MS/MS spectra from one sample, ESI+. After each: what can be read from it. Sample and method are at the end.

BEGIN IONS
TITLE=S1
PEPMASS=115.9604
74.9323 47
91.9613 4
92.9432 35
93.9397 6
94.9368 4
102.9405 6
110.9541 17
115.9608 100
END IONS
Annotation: Likely inorganic or metal-containing ion. (p = 0.80). It comes off at 7.5 min.

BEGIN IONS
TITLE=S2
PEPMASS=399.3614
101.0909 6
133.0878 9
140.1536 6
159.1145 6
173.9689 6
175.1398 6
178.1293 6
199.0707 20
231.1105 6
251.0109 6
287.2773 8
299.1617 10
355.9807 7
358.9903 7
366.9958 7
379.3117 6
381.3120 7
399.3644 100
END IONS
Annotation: Ion formula probably C28H47O+. This scan alone may not settle the call. It comes off at 7.0 min.

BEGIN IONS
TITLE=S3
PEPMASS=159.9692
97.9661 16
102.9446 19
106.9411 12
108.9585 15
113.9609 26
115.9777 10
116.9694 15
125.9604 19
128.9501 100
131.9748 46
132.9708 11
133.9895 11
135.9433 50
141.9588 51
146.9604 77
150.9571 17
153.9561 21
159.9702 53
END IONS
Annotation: Likely inorganic or metal-containing ion. (p = 0.80). It comes off at 7.6 min.

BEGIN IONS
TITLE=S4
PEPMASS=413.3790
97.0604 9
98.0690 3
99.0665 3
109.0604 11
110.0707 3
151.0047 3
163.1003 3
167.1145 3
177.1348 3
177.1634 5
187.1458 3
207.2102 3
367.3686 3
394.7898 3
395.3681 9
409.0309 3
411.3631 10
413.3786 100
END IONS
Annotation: Ion formula probably C29H49O+. This scan alone may not settle the call. It comes off at 7.2 min.

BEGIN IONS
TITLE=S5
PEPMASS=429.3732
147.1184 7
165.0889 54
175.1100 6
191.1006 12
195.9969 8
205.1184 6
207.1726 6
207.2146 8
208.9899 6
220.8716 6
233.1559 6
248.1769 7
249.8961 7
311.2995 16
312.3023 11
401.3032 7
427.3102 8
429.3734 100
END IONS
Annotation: Ion formula probably C29H49O2+. It comes off at 7.0 min.

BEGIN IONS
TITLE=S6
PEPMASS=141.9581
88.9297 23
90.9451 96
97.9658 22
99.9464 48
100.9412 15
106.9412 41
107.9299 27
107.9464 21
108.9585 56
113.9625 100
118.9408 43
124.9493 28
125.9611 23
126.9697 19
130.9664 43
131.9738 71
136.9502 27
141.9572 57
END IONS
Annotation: Likely inorganic or metal-containing ion. This scan alone may not settle the call. (p = 0.78). It comes off at 7.6 min.

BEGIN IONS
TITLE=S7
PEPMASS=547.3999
113.1291 9
193.0116 21 C9H5O5+
211.0219 7 C9H7O6+
305.1384 100 C17H21O5+
305.1822 3
306.1428 19
323.1489 11 C17H23O6+
324.1519 8
END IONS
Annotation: C33H55O6+; most likely C33H54O6 as [M+H]+. No structure assigned. Class: Benzene and substituted derivatives. (p = 0.94). It comes off at 7.2 min.
Chance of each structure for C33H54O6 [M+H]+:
  Tris(2-ethylhexyl)trimellitate, CCCCC(CC)COC(=O)c1ccc(C(=O)OCC(CC)CCCC)c(C(=O)OCC(CC)CCCC)c1 0.30
  trioctyl benzene-1,2,4-tricarboxylate, CCCCCCCCOC(=O)c1ccc(C(=O)OCCCCCCCC)c(C(=O)OCCCCCCCC)c1 0.14
  tris(6-methylheptyl) benzene-1,2,4-tricarboxylate, CC(C)CCCCCOC(=O)c1ccc(C(=O)OCCCCCC(C)C)c(C(=O)OCCCCCC(C)C)c1 0.09
  trioctan-2-yl benzene-1,2,4-tricarboxylate, CCCCCCC(C)OC(=O)c1ccc(C(=O)OC(C)CCCCCC)c(C(=O)OC(C)CCCCCC)c1 0.04
  other 0.43

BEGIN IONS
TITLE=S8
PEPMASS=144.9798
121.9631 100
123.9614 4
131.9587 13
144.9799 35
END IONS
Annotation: Likely inorganic or metal-containing ion. This scan alone may not settle the call. (p = 0.72). It comes off at 7.5 min.

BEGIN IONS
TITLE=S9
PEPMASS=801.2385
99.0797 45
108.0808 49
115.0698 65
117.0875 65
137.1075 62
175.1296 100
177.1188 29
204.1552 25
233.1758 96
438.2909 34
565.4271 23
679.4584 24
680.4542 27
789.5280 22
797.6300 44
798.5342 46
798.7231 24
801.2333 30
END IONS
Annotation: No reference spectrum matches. No formula scored well. Small ions: 137.1075 C8H13N2+, 108.0808 C7H10N+. It comes off at 7.0 min.

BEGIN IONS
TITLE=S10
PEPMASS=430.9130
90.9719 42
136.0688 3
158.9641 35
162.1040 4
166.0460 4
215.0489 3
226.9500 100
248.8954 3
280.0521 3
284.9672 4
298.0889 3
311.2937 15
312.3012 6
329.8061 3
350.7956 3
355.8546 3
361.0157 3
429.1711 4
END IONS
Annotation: Likely inorganic or metal-containing ion. (p = 0.80). It comes off at 7.5 min.

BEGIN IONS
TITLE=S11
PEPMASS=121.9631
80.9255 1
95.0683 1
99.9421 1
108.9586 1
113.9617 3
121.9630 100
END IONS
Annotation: Likely inorganic or metal-containing ion. This scan alone may not settle the call. (p = 0.74). It comes off at 7.5 min.

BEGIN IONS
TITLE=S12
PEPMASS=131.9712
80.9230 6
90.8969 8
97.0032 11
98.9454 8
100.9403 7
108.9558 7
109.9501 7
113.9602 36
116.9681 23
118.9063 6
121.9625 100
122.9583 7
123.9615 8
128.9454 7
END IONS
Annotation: Likely inorganic or metal-containing ion. (p = 0.80). It comes off at 7.5 min.

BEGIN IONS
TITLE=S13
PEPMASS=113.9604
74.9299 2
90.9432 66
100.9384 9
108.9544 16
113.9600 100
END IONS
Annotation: Likely inorganic or metal-containing ion. (p = 0.80). It comes off at 7.5 min.

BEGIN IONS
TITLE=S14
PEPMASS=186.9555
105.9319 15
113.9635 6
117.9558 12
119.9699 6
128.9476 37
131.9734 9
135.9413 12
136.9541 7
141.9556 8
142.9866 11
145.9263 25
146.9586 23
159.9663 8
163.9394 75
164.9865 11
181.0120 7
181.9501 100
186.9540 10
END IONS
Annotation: Likely inorganic or metal-containing ion. (p = 0.80). It comes off at 7.6 min.

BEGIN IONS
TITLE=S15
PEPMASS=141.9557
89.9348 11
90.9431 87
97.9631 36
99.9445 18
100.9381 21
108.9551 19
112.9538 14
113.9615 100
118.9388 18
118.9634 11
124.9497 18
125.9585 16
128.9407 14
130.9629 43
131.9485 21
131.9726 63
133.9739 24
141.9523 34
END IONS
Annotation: Likely inorganic or metal-containing ion. (p = 0.80). It comes off at 7.5 min.

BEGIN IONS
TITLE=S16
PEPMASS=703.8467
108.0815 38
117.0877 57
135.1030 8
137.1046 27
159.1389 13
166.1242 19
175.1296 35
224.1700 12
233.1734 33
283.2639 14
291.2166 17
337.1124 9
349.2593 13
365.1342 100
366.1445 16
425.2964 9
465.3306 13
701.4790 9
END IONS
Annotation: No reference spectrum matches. No formula scored well. Small ions: 159.1389 C9H19O2+, 108.0815 C7H10N+. It comes off at 7.2 min.

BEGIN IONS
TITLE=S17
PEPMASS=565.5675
231.1942 3
251.1284 5
281.2696 4
281.2988 13
282.2801 55 C18H36NO+
283.2833 13
299.3078 12
300.3120 4
309.3289 7
309.3799 4
310.3110 73 C20H40NO+
311.3181 20
312.3230 4
327.3404 18
546.5198 4
563.3953 4
563.4904 3
565.5674 100 C36H73N2O2+ precursor
END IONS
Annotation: Ion formula probably C36H73N2O2+. (p = 0.56). It comes off at 7.3 min.
Chance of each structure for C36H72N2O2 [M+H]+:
  N-[2-(hexadecanoylamino)ethyl]octadecanamide, CCCCCCCCCCCCCCCCCC(=O)NCCNC(=O)CCCCCCCCCCCCCCC 0.22
  N-[4-(hexadecanoylamino)butyl]hexadecanamide, CCCCCCCCCCCCCCCC(=O)NCCCCNC(=O)CCCCCCCCCCCCCCC 0.09
  other 0.69

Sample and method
Source: Homo sapiens
Instrument: maXis
Study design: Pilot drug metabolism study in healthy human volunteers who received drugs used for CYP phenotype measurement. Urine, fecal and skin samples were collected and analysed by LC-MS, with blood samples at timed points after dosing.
Clinical group: healthy
Material: skin
Data set: DrugMetabolism
Repository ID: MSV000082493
